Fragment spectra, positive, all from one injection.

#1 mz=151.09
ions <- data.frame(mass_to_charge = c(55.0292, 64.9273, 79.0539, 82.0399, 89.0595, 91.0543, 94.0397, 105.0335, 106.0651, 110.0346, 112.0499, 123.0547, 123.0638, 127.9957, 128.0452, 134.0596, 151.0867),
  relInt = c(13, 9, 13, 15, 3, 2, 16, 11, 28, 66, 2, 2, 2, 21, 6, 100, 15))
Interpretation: No confident match or formula. RT 8.2 min.

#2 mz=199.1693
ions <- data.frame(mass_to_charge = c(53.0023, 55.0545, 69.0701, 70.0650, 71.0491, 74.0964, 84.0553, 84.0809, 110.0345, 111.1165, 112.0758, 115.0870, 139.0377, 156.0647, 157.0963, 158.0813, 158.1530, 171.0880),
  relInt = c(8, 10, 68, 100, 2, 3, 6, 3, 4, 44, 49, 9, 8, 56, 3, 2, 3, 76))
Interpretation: Fragments with one fitting formula: 111.1165 C8H15+, 69.0701 C5H9+, 55.0545 C4H7+. RT 8.2 min.

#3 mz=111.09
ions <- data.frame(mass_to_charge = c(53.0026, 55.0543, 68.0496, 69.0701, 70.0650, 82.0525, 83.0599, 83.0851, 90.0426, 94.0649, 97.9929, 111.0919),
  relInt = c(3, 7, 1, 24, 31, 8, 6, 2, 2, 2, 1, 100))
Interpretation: Fragments with one fitting formula: 94.0649 C6H8N+, 83.0851 C6H11+, 83.0599 C4H7N2+, 70.0650 C4H8N+, 69.0701 C5H9+, 55.0543 C4H7+. Often a marker: 70.0650 (proline immonium); isomers are possible. RT 8.2 min.

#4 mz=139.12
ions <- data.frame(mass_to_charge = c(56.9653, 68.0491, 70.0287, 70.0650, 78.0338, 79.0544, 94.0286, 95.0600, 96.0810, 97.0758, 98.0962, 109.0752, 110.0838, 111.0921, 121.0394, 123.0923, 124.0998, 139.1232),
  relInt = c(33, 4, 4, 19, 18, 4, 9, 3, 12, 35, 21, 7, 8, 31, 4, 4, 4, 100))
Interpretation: Possibly a dimer of the ion at 70.0650. RT 8.2 min.

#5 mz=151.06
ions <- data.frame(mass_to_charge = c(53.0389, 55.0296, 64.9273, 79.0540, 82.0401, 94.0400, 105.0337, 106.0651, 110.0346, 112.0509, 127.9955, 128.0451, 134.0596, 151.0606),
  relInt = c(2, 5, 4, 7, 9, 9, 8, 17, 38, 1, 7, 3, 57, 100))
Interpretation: Fragments with one fitting formula: 110.0346 C4H4N3O+, 94.0400 C4H4N3+, 82.0401 C3H4N3+. RT 8.2 min.

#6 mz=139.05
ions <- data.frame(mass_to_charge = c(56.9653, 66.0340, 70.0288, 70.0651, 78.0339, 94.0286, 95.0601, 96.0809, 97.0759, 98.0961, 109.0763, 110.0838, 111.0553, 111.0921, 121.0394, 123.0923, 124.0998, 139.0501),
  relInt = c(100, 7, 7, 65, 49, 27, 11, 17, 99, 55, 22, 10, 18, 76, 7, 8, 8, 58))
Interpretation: Fragments with one fitting formula: 111.0553 C5H7N2O+, 95.0601 C5H7N2+, 94.0286 C5H4NO+, 78.0339 C5H4N+, 70.0288 C3H4NO+, 66.0340 C4H4N+. RT 8.3 min.

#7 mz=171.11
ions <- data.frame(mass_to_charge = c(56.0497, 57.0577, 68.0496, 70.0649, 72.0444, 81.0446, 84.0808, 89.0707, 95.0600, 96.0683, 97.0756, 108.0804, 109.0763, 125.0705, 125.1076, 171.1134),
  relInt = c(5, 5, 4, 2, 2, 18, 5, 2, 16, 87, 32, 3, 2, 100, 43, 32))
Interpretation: Fragments with one fitting formula: 125.0705 C6H9N2O+, 97.0756 C5H9N2+, 95.0600 C5H7N2+. RT 8.2 min.

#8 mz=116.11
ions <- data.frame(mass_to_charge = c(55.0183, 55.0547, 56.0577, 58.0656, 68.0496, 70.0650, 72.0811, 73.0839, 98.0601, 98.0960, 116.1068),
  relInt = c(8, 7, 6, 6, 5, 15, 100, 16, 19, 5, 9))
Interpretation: No annotation. RT 8.3 min.

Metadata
Species: Homo sapiens
Acquired on: Q Exactive
Method: pHILIC, Q Exactive, positive mode MS/MS
Smoking: NonSmoker
Extract: chloroform/methanol/water (1:3:1)
Material: urine
Clinical group: resistant hypertension patients
Title: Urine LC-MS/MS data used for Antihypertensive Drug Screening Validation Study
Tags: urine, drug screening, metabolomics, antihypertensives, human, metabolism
